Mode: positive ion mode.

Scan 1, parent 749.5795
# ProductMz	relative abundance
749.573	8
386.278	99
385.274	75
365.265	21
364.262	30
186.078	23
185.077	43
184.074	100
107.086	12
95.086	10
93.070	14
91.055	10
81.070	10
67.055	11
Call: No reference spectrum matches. Tentative formulas, best first: C40H82N2O8P+ (score 0.24, explains 97%). Fragments with one fitting formula: 107.086 C8H11+, 95.086 C7H11+, 93.070 C7H9+, 91.055 C7H7+, 81.070 C6H9+, 67.055 C5H7+.

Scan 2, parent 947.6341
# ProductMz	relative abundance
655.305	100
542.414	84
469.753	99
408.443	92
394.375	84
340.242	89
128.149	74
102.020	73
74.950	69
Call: Composition C49H92N2O13P+; not identified further. Another ion of the same compound would help confirm this.

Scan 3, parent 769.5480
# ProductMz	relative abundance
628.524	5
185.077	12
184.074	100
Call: Ion formula probably C42H78N2O8P+.
Peak formulas, by exact mass: 184.074 C5H15NO4P+

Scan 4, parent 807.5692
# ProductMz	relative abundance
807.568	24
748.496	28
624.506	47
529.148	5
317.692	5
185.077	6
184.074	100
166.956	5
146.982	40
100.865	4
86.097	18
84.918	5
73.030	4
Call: Ion formula probably C44H82NNaO8P+. What was isolated is the M+1 isotope of that ion.

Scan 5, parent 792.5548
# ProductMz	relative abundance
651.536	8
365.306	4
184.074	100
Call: Ion formula probably C45H79NO8P+.
Peak formulas, by exact mass: 184.074 C5H15NO4P+; 365.306 C23H41O3+; 651.536 C43H71O4+

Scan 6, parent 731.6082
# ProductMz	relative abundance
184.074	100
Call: Composition C41H84N2O6P+; not identified further. Likely class: Sphingolipids.
Peak formulas, by exact mass: 184.074 C5H15NO4P+

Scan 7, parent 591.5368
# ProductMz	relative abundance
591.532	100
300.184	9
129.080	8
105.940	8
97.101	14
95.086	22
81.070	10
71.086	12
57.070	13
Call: Ion formula probably C38H71O4+.
Peak formulas, by exact mass: 57.070 C4H9+; 71.086 C5H11+; 81.070 C6H9+; 95.086 C7H11+; 97.101 C7H13+; 591.532 C38H71O4+ (precursor)

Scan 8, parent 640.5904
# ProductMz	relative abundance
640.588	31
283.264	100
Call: Ion formula probably C39H78NO5+. A better scan would help confirm this.
Peak formulas, by exact mass: 283.264 C18H35O2+; 640.588 C39H78NO5+ (precursor)

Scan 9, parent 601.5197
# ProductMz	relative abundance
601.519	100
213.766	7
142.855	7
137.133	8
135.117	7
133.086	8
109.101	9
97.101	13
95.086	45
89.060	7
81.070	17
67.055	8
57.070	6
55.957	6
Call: Ion formula probably C37H70NaO4+. Another ion of the same compound would help confirm this.
Peak formulas, by exact mass: 57.070 C4H9+; 67.055 C5H7+; 81.070 C6H9+; 95.086 C7H11+; 97.101 C7H13+; 109.101 C8H13+; 135.117 C10H15+; 137.133 C10H17+; 601.519 C37H70NaO4+ (precursor)

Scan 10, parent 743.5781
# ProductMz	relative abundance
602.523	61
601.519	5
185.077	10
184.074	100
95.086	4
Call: Probably PC O-34:3, C42H80NO7P, as [M+H]+. What was isolated is the M+1 isotope of that ion.

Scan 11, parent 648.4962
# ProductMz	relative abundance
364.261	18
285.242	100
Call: Tentatively the lipid PE O-30:1 (C35H70NO7P, [M+H]+).
Peak formulas, by exact mass: 285.242 C17H33O3+; 364.261 C18H39NO4P+

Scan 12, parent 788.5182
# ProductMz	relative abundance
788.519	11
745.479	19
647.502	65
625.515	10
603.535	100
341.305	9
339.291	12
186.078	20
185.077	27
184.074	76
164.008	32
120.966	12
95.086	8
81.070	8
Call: Ion formula probably C43H76NNaO8P+. Another ion of the same compound would help confirm this.
Peak formulas, by exact mass: 81.070 C6H9+; 95.086 C7H11+; 164.008 C2H8NNaO4P+; 339.291 C21H39O3+; 341.305 C21H41O3+; 647.502 C41H68NaO4+; 745.479 C41H71NaO8P+ (loss of C2H5N); 788.519 C43H76NNaO8P+ (precursor)

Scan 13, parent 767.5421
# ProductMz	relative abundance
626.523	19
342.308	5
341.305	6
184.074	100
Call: Composition C43H77NO8P+; not identified further. What was isolated is the M+1 isotope of that ion.

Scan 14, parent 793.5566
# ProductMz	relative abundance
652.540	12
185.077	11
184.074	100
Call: Ion formula probably C45H79NO8P+. Likely class: Glycerophospholipids. What was isolated is the M+1 isotope of that ion.

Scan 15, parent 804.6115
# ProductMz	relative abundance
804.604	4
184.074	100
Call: Likely formula C44H86NO9P ([M+H]+, ion C44H87NO9P+). Likely class: Glycerophospholipids.
Peak formulas, by exact mass: 184.074 C5H15NO4P+; 804.604 C44H87NO9P+ (precursor)

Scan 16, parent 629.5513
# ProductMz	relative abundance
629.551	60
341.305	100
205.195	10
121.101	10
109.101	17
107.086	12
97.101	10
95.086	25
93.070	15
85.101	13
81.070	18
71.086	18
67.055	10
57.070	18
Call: Ion formula probably C41H73O4+.
Peak formulas, by exact mass: 57.070 C4H9+; 67.055 C5H7+; 71.086 C5H11+; 81.070 C6H9+; 85.101 C6H13+; 93.070 C7H9+; 95.086 C7H11+; 97.101 C7H13+; 107.086 C8H11+; 109.101 C8H13+; 121.101 C9H13+; 205.195 C15H25+; 341.305 C21H41O3+; 629.551 C41H73O4+ (precursor)

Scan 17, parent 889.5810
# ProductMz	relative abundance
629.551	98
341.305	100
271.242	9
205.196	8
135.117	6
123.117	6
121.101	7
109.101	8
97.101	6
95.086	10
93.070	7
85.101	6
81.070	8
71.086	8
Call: Tentatively the lipid PI 38:3 (C47H85O13P, [M+H]+).
Peak formulas, by exact mass: 71.086 C5H11+; 81.070 C6H9+; 85.101 C6H13+; 93.070 C7H9+; 95.086 C7H11+; 97.101 C7H13+; 109.101 C8H13+; 121.101 C9H13+; 123.117 C9H15+; 135.117 C10H15+; 205.196 C15H25+; 271.242 C20H31+; 341.305 C21H41O3+; 629.551 C41H73O4+

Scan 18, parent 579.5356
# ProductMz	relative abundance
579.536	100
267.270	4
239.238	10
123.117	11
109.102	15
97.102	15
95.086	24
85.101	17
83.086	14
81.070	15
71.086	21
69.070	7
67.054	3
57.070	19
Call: Likely formula C37H72O5 ([M+H-H2O]+, ion C37H71O4+).
Peak formulas, by exact mass: 57.070 C4H9+; 67.054 C5H7+; 69.070 C5H9+; 71.086 C5H11+; 81.070 C6H9+; 83.086 C6H11+; 85.101 C6H13+; 95.086 C7H11+; 97.102 C7H13+; 109.102 C8H13+; 123.117 C9H15+; 239.238 C16H31O+; 579.536 C37H71O4+ (precursor)

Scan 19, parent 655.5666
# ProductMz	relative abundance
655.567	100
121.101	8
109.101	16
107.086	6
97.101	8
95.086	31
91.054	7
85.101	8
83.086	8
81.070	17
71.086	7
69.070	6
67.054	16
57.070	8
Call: Ion formula probably C43H75O4+.
Peak formulas, by exact mass: 57.070 C4H9+; 67.054 C5H7+; 69.070 C5H9+; 71.086 C5H11+; 81.070 C6H9+; 83.086 C6H11+; 85.101 C6H13+; 91.054 C7H7+; 95.086 C7H11+; 97.101 C7H13+; 107.086 C8H11+; 109.101 C8H13+; 121.101 C9H13+; 655.567 C43H75O4+ (precursor)

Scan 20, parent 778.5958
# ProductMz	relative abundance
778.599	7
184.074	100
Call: Probably PC 34:0;O, C42H85NO9P, as [M]+.
Peak formulas, by exact mass: 184.074 C5H15NO4P+; 778.599 C42H85NO9P+ (precursor)

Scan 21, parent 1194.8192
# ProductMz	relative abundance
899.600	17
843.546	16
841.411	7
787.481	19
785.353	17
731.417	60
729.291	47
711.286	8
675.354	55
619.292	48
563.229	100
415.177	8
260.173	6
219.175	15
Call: Ion formula probably C73H112NO12+.
Peak formulas, by exact mass: 219.175 C15H23O+; 415.177 C23H27O7+; 675.354 C40H51O9+; 729.291 C41H45O12+; 731.417 C44H59O9+; 785.353 C45H53O12+; 787.481 C48H67O9+; 899.600 C56H83O9+

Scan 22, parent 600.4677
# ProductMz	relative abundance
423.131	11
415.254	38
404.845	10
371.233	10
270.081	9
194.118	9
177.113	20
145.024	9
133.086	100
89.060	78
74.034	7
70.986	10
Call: [M+NH4]+ of C30H62O10; probably Polidocanol, CCCCCCCCCCCCOCCOCCOCCOCCOCCOCCOCCOCCOCCO or a near isomer.
Ranked candidates for C30H62O10 [M+NH4]+: Polidocanol, CCCCCCCCCCCCOCCOCCOCCOCCOCCOCCOCCOCCOCCO, p=0.70; not listed, p=0.30
Peak formulas, by exact mass: 89.060 C4H9O2+; 133.086 C6H13O3+; 177.113 C8H17O4+; 194.118 C11H16NO2+; 415.254 C18H39O10+

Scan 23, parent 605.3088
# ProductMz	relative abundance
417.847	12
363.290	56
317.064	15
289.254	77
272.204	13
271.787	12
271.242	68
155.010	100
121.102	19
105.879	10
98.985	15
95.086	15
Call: Ion formula probably C27H51NaO11P+. Another ion of the same compound would help confirm this.
Peak formulas, by exact mass: 95.086 C7H11+; 121.102 C9H13+; 271.242 C20H31+; 289.254 C20H33O+; 363.290 C23H39O3+

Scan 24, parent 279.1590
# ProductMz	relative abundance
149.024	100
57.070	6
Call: [M+H]+ of C16H22O4; best candidate, uncertain: MEHP, CCCCC(CC)COC(=O)c1ccccc1C(=O)O.
Ranked candidates for C16H22O4 [M+H]+: MEHP, CCCCC(CC)COC(=O)c1ccccc1C(=O)O, p=0.66; Octyl hydrogen phthalate, CCCCCCCCOC(=O)c1ccccc1C(=O)O, p=0.04; not listed, p=0.30
Peak formulas, by exact mass: 57.070 C4H9+; 149.024 C8H5O3+

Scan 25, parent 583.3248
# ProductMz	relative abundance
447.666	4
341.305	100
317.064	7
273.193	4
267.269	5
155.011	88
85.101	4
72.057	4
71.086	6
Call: Probably LPI 18:0, C27H53O12P, as [M+H-H2O]+.
Peak formulas, by exact mass: 71.086 C5H11+; 85.101 C6H13+; 155.011 C3H8O5P+; 267.269 C18H35O+; 317.064 C9H18O10P+; 341.305 C21H41O3+

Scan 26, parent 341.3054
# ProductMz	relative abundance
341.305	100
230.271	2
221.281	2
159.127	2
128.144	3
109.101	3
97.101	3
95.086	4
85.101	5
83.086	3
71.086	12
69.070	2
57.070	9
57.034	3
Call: Probably MG 18:0, C21H42O4, as [M+H-H2O]+.
Peak formulas, by exact mass: 57.034 C3H5O+; 57.070 C4H9+; 69.070 C5H9+; 71.086 C5H11+; 83.086 C6H11+; 85.101 C6H13+; 95.086 C7H11+; 97.101 C7H13+; 109.101 C8H13+; 341.305 C21H41O3+ (precursor)

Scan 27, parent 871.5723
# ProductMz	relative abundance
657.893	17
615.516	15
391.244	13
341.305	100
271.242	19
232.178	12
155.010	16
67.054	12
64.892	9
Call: Probably PI 38:3, C47H85O13P, as [M+H-H2O]+.
Peak formulas, by exact mass: 67.054 C5H7+; 155.010 C3H8O5P+; 271.242 C20H31+; 341.305 C21H41O3+; 391.244 C30H31+

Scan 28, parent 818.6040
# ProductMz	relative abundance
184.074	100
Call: Ion formula probably C43H85N3O9P+. A better scan would help confirm this.
Peak formulas, by exact mass: 184.074 C5H15NO4P+

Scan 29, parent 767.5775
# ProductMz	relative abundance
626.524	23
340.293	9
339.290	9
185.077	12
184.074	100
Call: Ion formula probably C44H81NO7P+. What was isolated is the M+1 isotope of that ion.

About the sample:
Organism or sample type: Homo sapiens
Mass spectrometer: Thermo Q Exactive Orbitrap
This injection: material: LNCaP AI cells; strain: LNCaP AI; method: positive polarity, reversed-phase C18; extract: butanol-methanol (1:1); chromatography: Reversed phase; Acquity CSH C18 (100 x 2.1mm, 1.7um)
Study: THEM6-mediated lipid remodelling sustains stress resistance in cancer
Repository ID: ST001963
